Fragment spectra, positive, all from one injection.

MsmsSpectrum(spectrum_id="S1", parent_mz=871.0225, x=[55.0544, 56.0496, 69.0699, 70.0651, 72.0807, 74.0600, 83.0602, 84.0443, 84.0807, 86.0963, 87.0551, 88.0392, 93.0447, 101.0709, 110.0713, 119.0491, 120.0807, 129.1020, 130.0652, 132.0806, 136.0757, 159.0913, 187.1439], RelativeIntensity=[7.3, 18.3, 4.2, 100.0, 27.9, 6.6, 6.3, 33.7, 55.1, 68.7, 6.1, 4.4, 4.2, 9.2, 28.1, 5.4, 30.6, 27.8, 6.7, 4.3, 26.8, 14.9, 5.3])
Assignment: Low-mass fragments fit 159.0913 C10H11N2+, 130.0652 C9H8N+, 110.0713 C5H8N3+, 101.0709 C4H9N2O+, 87.0551 C3H7N2O+, 86.0963 C5H12N+, 84.0807 C5H10N+, 84.0443 C4H6NO+, 83.0602 C4H7N2+, 74.0600 C3H8NO+, 72.0807 C4H10N+, 70.0651 C4H8N+, 56.0496 C3H6N+, 55.0544 C4H7+. Eluted at 7.8 min.

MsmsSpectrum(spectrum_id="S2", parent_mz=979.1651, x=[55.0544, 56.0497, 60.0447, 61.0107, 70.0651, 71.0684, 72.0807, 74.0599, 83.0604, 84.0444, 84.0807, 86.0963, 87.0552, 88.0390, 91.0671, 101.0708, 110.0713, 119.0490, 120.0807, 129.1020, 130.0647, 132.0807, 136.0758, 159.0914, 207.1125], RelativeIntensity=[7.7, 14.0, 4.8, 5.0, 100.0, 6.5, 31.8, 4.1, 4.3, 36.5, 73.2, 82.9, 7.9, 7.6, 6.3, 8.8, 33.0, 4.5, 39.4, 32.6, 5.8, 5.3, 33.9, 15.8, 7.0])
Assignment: Low-mass fragments fit 159.0914 C10H11N2+, 132.0807 C9H10N+, 130.0647 C9H8N+, 110.0713 C5H8N3+, 101.0708 C4H9N2O+, 88.0390 C3H6NO2+, 87.0552 C3H7N2O+, 86.0963 C5H12N+, 84.0807 C5H10N+, 84.0444 C4H6NO+, 72.0807 C4H10N+, 70.0651 C4H8N+, 56.0497 C3H6N+, 55.0544 C4H7+. Eluted at 7.7 min.

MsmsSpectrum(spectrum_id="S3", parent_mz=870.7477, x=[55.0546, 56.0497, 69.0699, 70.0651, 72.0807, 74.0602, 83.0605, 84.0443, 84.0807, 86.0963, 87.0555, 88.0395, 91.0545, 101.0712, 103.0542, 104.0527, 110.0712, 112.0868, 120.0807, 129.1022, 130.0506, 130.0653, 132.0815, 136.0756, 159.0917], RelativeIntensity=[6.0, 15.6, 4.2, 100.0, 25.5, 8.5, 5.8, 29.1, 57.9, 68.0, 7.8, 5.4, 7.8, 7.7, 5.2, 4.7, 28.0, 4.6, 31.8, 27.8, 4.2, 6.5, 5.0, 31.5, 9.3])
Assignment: Low-mass fragments fit 159.0917 C10H11N2+, 130.0653 C9H8N+, 110.0712 C5H8N3+, 103.0542 C8H7+, 101.0712 C4H9N2O+, 91.0545 C7H7+, 88.0395 C3H6NO2+, 87.0555 C3H7N2O+, 86.0963 C5H12N+, 84.0807 C5H10N+, 84.0443 C4H6NO+, 83.0605 C4H7N2+, 74.0602 C3H8NO+, 72.0807 C4H10N+, 70.0651 C4H8N+, 56.0497 C3H6N+, 55.0546 C4H7+. Eluted at 7.8 min.

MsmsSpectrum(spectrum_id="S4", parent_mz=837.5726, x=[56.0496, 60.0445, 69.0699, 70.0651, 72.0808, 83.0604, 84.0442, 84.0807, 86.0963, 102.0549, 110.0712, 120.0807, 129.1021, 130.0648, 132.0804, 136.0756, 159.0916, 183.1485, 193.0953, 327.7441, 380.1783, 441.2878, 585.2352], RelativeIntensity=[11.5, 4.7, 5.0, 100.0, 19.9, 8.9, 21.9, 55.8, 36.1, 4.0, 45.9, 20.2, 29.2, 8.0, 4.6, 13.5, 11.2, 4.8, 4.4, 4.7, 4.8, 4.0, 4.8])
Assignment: Tentative composition C48H77N4O8+. This ion alone may not settle the call. Eluted at 7.7 min.
Peak formulas, by exact mass: 441.2878 = C30H37N2O+; 183.1485 = C10H19N2O+; 159.0916 = C10H11N2+; 132.0804 = C9H10N+; 130.0648 = C9H8N+; 110.0712 = C5H8N3+; 102.0549 = C4H8NO2+; 86.0963 = C5H12N+; 84.0807 = C5H10N+; 84.0442 = C4H6NO+; 83.0604 = C4H7N2+; 72.0808 = C4H10N+; 70.0651 = C4H8N+; 69.0699 = C5H9+; 60.0445 = C2H6NO+; 56.0496 = C3H6N+

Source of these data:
Organism: Mus musculus
Acquired on: Q Exactive
Study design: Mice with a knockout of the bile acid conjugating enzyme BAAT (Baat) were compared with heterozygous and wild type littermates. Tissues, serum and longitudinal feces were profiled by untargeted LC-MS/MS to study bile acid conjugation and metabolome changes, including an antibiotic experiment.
This injection: extract: 70% methanol; material: liver; genotype: wild type
Title: BAAT knockout mouse metabolome
Tags: Mouse, bile acid, BAAT
